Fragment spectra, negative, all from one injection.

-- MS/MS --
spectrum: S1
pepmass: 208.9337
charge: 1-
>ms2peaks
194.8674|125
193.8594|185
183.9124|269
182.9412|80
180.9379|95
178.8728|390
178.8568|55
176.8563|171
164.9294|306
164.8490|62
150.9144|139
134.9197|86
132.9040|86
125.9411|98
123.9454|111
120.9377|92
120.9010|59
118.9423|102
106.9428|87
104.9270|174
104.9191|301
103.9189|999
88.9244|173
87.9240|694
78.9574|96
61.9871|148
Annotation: Likely inorganic or metal-containing ion. The spectrum may be mixed. RT 0.2 min. CE 40.

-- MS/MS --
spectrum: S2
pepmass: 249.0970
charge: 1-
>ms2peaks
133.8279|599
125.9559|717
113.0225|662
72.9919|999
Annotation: Ion formula probably C10H17O7-. The spectrum may be mixed. RT 0.4 min. CE 40.

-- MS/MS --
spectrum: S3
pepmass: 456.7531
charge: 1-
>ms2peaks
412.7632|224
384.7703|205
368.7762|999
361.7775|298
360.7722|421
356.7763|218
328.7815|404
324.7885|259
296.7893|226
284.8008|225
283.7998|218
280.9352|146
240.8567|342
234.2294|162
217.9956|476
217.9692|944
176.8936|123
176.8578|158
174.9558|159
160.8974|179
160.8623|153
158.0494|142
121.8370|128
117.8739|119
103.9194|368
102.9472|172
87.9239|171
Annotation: Likely inorganic or metal-containing ion. The spectrum may be mixed. RT 0.2 min. CE 40.

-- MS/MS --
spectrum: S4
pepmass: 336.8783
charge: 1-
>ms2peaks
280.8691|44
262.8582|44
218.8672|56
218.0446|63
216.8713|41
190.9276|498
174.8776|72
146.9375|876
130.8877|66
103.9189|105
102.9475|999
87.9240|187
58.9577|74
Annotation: Likely inorganic or metal-containing ion. The spectrum may be mixed. RT 0.2 min. CE 40.

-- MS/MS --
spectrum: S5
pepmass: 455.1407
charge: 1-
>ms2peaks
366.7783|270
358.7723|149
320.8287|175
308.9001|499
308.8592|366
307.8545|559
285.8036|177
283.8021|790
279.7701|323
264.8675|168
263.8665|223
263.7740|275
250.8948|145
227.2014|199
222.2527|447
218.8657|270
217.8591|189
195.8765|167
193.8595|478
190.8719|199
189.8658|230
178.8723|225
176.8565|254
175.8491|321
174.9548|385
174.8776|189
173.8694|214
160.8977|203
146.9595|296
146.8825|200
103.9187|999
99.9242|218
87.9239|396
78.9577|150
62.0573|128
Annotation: Probably not a sample metabolite as such: iron adduct ion, Fe2C16H39O7-. The spectrum may be mixed. RT 0.2 min. CE 40.

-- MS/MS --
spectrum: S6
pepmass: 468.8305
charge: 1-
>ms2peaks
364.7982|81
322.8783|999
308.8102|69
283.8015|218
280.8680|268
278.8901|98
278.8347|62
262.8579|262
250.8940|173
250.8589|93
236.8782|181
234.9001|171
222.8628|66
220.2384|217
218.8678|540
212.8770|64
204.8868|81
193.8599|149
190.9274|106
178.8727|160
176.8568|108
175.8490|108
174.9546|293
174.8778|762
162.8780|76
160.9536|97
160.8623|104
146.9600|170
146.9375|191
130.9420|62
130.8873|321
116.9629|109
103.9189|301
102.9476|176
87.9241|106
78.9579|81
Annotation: Likely inorganic or metal-containing ion. The spectrum may be mixed. RT 0.2 min. CE 40.

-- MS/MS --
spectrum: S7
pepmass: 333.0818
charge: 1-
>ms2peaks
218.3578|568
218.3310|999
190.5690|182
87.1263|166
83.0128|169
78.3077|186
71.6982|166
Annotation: Ion formula probably C11H18NaO10-. This ion alone may not settle the call. Much of the strong signal is not assigned to this ion. RT 0.4 min. CE 40.

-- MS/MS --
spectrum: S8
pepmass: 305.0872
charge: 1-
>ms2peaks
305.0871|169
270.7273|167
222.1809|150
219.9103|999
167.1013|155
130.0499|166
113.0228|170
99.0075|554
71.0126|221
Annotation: No confident match or formula. RT 0.3 min. CE 40.

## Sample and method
Source: Edwardsiella tarda
Acquired on: Agilent 6470A
Sample: strain: ATCC 15947; treatment: control (no arginine); time: 5 h; material: Bacterial cells; medium: M9 minimal medium; chromatography: Normal phase; Agilent ZORBAX Eclipse Plus C18 (100 x 2.1 mm, 3.5 µm)
Data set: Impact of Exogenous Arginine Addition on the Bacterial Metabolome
